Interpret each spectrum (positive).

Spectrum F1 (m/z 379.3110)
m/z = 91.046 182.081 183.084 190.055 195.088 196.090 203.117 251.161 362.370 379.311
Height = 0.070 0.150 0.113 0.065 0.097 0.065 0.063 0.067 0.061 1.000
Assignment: Tentative composition C24H40N2Na+. This scan alone may not settle the call. It comes off at 8.0 min.

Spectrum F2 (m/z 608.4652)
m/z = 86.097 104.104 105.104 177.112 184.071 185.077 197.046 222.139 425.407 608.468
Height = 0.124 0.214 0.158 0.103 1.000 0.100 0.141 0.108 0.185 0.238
ann = [C5H12N+] - - - - - - - - [C32H67NO7P+ precursor]
Assignment: Likely formula C32H66NO7P ([M+H]+, ion C32H67NO7P+). Class: Glycerophospholipids. It comes off at 8.3 min.

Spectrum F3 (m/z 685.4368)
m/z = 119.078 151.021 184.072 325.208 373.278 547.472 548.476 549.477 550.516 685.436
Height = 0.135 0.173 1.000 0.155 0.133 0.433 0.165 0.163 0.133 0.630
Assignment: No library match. No formula scored well. It comes off at 8.5 min.

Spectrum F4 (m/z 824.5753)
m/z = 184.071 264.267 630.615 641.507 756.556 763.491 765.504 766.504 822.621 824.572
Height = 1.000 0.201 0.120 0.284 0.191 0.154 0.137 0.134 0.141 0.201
ann = - [C18H34N+] [C42H80NO2+] - [C42H79NO8P+ (loss of C4H4O)] - [C43H74O9P+ (loss of C3H9N)] [C42H73NO9P+ (loss of C4H10)] - [C46H83NO9P+ precursor]
Assignment: Tentative composition C46H83NO9P+. It comes off at 9.0 min.

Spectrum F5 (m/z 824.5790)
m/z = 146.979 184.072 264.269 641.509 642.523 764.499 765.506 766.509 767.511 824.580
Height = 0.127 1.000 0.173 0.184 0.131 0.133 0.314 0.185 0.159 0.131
ann = - - [C18H34N+] - - - [C43H74O9P+ (loss of C3H9N)] - - -
Assignment: Probably PC 38:5;O, C46H82NO9P, as [M+H]+. It comes off at 9.0 min.

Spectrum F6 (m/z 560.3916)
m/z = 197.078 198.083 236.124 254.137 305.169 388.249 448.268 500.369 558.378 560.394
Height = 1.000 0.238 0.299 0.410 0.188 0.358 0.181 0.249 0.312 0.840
ann = [C8H14NaO4+] - [C11H19NNaO3+] - [C16H26NaO4+] - [C23H39NNaO6+] [C29H51NNaO4+ (loss of C2H4O2)] - [C31H55NNaO6+ precursor]
Assignment: Likely formula C31H55NO6 ([M+Na]+, ion C31H55NNaO6+). This scan alone may not settle the call. It comes off at 9.7 min.

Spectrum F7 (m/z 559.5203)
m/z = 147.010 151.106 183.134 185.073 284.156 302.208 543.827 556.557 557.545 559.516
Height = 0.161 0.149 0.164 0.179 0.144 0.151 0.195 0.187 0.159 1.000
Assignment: Tentative composition C34H68N2NaO2+. Another ion of the same compound would help confirm this. It comes off at 10.6 min.

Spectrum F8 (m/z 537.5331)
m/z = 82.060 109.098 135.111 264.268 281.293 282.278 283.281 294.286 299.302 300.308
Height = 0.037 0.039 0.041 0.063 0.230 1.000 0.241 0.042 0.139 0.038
ann = - - [C5H15N2O2+] [C18H34N+] [C18H37N2+] [C18H36NO+] - - - -
Assignment: Likely formula C34H68N2O2 ([M+H]+, ion C34H69N2O2+). This scan alone may not settle the call. It comes off at 10.8 min.
Candidates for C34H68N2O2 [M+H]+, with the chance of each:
22% N-[2-(hexadecanoylamino)ethyl]hexadecanamide, CCCCCCCCCCCCCCCC(=O)NCCNC(=O)CCCCCCCCCCCCCCC
3% 2-hexyl-N-[2-(2-hexyldecanoylamino)ethyl]decanamide, CCCCCCCCC(CCCCCC)C(=O)NCCNC(=O)C(CCCCCC)CCCCCCCC
75% other

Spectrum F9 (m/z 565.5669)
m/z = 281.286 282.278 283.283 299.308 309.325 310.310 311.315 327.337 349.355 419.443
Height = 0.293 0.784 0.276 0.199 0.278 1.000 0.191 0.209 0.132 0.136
ann = - [C18H36NO+] - - [C20H41N2+] [C20H40NO+] - [C20H43N2O+] [C23H45N2+] -
Assignment: Tentative composition C36H73N2O2+. It comes off at 10.8 min.
Candidates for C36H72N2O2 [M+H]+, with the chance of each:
20% N-[2-(hexadecanoylamino)ethyl]octadecanamide, CCCCCCCCCCCCCCCCCC(=O)NCCNC(=O)CCCCCCCCCCCCCCC
7% N-[4-(hexadecanoylamino)butyl]hexadecanamide, CCCCCCCCCCCCCCCC(=O)NCCCCNC(=O)CCCCCCCCCCCCCCC
73% other

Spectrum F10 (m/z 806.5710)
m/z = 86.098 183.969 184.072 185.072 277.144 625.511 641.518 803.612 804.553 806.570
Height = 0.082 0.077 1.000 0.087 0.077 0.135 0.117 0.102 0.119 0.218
ann = - - - - [C16H21O4+] - - - - [C46H81NO8P+ precursor]
Assignment: Probably PC 38:6, C46H80NO8P, as [M+H]+. It comes off at 11.1 min.

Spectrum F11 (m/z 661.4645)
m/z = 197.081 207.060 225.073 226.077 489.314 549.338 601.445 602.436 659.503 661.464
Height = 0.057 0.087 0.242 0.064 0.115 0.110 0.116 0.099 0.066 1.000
ann = [C10H13O4+] [C9H12NaO4+] [C9H14NaO5+] - [C27H46NaO6+] [C29H50NaO8+] - - - [C37H66NaO8+ precursor]
Assignment: Likely formula C37H66O8 ([M+Na]+, ion C37H66NaO8+). Another ion of the same compound would help confirm this. It comes off at 11.4 min.

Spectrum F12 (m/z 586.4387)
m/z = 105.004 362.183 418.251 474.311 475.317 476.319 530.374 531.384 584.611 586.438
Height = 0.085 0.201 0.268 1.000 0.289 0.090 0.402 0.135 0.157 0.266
ann = - [C22H24N3O2+] - [C30H40N3O2+] - - [C34H48N3O2+ (loss of C4H8)] - - [C38H56N3O2+ precursor]
Assignment: Tentative composition C38H56N3O2+. This scan alone may not settle the call. It comes off at 11.8 min.

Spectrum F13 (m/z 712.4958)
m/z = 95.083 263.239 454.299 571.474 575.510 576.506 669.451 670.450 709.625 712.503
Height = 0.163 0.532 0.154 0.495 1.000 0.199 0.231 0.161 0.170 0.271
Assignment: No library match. No formula scored well. Mass differences fit C3H6 to 670.450, C2H8NO4P to 571.474. It comes off at 12.2 min.

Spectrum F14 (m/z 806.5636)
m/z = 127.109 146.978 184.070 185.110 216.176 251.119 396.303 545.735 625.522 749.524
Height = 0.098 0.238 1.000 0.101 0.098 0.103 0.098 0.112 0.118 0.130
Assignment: Tentative composition C46H81NO8P+. It comes off at 12.8 min.

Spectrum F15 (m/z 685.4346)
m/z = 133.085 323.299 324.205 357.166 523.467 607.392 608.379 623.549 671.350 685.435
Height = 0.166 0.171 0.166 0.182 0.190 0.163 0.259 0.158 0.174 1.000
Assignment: The ion is C42H63NaO4P+. Another ion of the same compound would help confirm this. It comes off at 12.9 min.

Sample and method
Species named by the depositors: Homo sapiens
MS platform: maXis
Preparation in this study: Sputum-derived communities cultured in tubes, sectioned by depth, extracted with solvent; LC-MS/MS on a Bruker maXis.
Treatment: untreated
Material: sputum culture section
Title: 3D WinCF Tubes
Accession: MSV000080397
